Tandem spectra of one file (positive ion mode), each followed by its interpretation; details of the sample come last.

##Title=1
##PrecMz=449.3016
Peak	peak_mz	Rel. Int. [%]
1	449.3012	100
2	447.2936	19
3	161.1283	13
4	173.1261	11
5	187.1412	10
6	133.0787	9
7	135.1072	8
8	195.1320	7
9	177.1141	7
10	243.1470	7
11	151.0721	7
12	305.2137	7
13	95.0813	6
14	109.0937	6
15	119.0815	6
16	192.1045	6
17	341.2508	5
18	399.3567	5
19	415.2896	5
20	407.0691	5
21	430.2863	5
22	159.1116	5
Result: Fragments with one fitting formula: 161.1283 C7H17N2O2+. RT 8.4 min.

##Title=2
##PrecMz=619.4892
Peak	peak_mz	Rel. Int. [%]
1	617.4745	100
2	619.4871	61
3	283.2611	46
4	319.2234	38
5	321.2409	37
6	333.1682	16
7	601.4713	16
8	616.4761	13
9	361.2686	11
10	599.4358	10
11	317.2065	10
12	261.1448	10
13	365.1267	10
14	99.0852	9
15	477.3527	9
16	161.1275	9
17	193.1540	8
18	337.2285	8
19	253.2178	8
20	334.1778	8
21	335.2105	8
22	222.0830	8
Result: Tentative composition C36H68NaO6+. RT 9.8 min.

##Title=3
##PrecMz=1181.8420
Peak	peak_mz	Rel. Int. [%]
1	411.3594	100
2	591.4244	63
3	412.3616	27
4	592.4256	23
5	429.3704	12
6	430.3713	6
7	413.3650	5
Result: The ion is C70H117O14+. Much of the strong signal is not assigned to this ion. RT 8.2 min.

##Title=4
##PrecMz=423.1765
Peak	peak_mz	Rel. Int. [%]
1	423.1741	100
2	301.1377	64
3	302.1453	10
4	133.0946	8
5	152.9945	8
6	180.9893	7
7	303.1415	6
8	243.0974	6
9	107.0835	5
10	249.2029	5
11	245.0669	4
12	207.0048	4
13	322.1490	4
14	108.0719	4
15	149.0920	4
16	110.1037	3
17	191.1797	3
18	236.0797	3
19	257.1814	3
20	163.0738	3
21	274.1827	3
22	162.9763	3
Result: Tentative composition C23H28NaO6+. A better scan would help confirm this. RT 7.5 min.

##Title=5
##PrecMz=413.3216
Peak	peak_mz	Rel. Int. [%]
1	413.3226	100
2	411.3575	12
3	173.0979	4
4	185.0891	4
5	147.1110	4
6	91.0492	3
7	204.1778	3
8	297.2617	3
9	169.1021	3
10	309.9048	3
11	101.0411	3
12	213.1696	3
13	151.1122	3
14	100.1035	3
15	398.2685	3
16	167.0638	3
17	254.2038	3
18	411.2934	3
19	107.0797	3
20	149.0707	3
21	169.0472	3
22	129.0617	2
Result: Fragments with one fitting formula: 151.1122 C10H15O+. RT 8.2 min.

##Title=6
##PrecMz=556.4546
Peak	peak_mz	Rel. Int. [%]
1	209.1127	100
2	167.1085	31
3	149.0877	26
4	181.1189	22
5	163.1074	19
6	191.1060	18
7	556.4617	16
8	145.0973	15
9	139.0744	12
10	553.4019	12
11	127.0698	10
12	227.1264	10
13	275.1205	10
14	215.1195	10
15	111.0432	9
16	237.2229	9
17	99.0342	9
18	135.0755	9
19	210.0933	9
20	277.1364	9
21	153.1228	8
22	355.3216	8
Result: Fragments with one fitting formula: 163.1074 C6H15N2O3+. RT 10.5 min.

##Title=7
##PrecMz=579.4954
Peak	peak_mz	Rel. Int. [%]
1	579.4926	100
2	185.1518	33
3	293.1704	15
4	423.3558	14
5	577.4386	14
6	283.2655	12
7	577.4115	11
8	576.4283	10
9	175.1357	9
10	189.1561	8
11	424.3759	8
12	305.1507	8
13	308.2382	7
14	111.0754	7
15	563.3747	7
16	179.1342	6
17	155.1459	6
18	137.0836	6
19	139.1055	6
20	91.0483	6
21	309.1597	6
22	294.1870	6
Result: Not annotated. RT 10.4 min.

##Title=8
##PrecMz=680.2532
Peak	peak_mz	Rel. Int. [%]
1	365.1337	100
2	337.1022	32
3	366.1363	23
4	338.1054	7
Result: Tentative formulas, best first: C30H43NNaO15+ (100% of fragment height). RT 7.2 min.

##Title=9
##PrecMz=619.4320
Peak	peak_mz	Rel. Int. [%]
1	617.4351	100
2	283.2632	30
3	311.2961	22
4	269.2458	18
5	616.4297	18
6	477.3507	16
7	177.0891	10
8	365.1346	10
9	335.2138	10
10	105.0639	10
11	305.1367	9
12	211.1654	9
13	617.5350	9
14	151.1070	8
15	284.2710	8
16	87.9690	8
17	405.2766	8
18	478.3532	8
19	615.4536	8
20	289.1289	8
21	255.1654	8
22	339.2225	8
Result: Tentative composition C38H60NaO5+. This ion alone may not settle the call. RT 10.0 min.

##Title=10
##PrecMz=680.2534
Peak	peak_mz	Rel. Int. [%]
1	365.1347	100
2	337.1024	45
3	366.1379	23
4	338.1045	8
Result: Tentative formulas, best first: C30H43NNaO15+ (85% of fragment height). RT 8.4 min.

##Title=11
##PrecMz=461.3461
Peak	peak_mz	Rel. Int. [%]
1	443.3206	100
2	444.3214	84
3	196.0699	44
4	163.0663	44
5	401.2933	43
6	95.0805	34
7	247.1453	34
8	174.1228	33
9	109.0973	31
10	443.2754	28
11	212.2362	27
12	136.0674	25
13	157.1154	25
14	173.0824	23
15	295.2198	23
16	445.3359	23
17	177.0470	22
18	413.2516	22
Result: Neutral losses: NH3 to 444.3214. Fragments with one fitting formula: 174.1228 C7H16N3O2+. RT 10.2 min.

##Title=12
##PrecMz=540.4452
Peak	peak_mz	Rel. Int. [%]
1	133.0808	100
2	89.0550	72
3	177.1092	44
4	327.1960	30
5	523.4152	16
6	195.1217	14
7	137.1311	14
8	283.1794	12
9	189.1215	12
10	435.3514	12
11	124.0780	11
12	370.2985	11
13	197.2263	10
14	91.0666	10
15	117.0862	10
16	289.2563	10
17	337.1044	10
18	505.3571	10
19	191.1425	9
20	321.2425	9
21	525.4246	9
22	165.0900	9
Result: Likely formula C28H58O8 ([M+NH4]+, ion C28H62NO8+). Much of the strong signal is not assigned to this ion. RT 8.3 min.

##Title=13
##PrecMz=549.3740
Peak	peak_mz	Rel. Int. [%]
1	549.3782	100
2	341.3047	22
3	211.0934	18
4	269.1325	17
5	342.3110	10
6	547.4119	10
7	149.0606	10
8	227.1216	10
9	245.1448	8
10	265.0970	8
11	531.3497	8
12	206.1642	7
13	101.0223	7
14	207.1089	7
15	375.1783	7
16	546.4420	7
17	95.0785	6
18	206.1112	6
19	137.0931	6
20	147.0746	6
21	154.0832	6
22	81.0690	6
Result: Fragments with one fitting formula: 101.0223 C4H5O3+, 81.0690 C6H9+. RT 9.6 min.

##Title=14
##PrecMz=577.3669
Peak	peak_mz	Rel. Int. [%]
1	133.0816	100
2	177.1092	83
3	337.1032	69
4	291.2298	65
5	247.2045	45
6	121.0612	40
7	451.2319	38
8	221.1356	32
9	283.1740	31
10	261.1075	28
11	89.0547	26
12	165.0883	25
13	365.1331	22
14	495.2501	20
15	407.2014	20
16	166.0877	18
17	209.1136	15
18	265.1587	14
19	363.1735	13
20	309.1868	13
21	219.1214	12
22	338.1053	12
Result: Unassigned. RT 6.8 min.

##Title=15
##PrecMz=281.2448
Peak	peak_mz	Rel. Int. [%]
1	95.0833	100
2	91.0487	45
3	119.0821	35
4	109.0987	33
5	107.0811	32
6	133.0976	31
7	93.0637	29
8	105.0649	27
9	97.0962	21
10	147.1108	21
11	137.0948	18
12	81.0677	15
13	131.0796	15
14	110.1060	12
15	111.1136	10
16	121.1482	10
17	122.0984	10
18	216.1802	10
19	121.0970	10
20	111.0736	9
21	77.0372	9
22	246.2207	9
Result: Fragments with one fitting formula: 121.0970 C4H13N2O2+, 107.0811 C3H11N2O2+. RT 7.2 min.

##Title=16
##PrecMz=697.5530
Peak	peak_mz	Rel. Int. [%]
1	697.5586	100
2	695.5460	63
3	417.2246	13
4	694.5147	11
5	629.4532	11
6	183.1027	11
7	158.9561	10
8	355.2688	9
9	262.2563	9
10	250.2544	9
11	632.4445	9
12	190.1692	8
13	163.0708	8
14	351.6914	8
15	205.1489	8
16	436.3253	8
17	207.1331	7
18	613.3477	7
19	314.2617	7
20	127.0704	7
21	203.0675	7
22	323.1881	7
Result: Not annotated. RT 10.4 min.

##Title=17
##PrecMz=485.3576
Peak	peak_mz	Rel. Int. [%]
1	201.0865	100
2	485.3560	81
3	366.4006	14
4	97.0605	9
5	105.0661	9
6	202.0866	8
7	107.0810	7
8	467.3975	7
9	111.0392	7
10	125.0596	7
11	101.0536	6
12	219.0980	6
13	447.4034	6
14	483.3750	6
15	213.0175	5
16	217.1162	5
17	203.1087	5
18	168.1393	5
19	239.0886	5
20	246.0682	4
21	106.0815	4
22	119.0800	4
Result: Tentative composition C29H50NaO4+. This ion alone may not settle the call. Much of the strong signal is not assigned to this ion. RT 10.5 min.

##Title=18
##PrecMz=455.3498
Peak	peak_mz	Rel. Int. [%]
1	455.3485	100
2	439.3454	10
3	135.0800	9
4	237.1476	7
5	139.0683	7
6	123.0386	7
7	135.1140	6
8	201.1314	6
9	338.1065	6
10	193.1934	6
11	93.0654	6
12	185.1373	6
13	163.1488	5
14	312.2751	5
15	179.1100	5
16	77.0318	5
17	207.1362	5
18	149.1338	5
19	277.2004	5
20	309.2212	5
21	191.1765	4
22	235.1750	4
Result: Tentative composition C30H47O3+. RT 9.6 min.

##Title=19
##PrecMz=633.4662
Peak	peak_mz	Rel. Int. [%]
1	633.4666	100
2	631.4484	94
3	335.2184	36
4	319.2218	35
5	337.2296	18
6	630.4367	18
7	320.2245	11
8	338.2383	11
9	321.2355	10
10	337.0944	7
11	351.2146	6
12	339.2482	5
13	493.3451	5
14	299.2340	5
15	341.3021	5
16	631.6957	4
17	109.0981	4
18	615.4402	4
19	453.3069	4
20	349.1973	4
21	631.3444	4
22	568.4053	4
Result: Tentative composition C36H66NaO7+. A better scan would help confirm this. RT 8.9 min.

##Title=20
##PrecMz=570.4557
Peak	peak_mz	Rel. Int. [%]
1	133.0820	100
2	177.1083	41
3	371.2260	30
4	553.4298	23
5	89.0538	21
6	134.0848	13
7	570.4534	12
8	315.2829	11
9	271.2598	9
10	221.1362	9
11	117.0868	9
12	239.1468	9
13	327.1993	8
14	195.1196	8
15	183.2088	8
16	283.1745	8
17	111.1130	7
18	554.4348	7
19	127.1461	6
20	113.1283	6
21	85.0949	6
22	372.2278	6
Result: The ion is C29H64NO9+. A better scan would help confirm this. Much of the strong signal is not assigned to this ion. RT 7.5 min.

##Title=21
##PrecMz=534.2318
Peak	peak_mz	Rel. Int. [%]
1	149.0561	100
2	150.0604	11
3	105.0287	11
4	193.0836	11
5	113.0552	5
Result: Tentative composition C27H36NO10+. This ion alone may not settle the call. Much of the strong signal is not assigned to this ion. RT 6.7 min.

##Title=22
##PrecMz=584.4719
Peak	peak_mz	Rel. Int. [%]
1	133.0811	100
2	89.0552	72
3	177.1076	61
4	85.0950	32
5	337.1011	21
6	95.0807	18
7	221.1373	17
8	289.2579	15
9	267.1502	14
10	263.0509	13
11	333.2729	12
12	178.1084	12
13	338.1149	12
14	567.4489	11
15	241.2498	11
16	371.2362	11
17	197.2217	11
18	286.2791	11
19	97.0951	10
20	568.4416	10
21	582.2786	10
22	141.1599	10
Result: Likely formula C30H62O9 ([M+NH4]+, ion C30H66NO9+). Much of the strong signal is not assigned to this ion. RT 8.3 min.

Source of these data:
Sample origin: Homo sapiens
MS platform: maXis
Study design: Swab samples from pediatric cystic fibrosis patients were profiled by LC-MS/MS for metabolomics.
Clinical group: pediatric cystic fibrosis
Method: maXis LC-MS/MS
Title: Pediatric CF samples
MassIVE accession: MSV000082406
